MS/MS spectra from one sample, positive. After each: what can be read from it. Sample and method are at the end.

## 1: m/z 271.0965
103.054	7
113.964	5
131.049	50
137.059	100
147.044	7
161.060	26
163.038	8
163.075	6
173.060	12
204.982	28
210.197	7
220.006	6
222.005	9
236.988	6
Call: C16H15O4+; most likely C16H14O4 as [M+H]+. No structure assigned. Confidence 0.75. Eluted at 6.1 min.
Fragment ions: 103.054 C8H7+ | 131.049 C9H7O+ | 137.059 C8H9O2+ | 147.044 C9H7O2+ | 161.060 C10H9O2+ | 163.038 C9H7O3+ | 163.075 C10H11O2+ | 173.060 C11H9O2+ loss of C5H6O2

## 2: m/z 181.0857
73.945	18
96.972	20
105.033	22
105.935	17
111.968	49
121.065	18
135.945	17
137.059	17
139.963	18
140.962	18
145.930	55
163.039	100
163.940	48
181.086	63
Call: C10H13O3+; most likely C10H12O3 as [M+H]+. No structure assigned. Much of the strong signal is not assigned to this ion. Eluted at 6.1 min.

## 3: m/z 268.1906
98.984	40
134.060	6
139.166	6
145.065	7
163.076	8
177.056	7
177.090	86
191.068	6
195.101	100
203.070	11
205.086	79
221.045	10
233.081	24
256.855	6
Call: Composition C15H26NO3+; not identified further. Much of the strong signal is not assigned to this ion. Eluted at 6.0 min.

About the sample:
Organisms in the study include: Bacteria, Fungi
Mass spectrometer: Q Exactive Plus
Material: wood shavings extract
Extract: 50% methanol soak
Method: reverse phase LC-MS/MS, Q Exactive Plus
Study: Chemical composition of material extractives influences microbial growth and dynamics on wetted wood materials
Keywords: metabolomics, built environment, wood
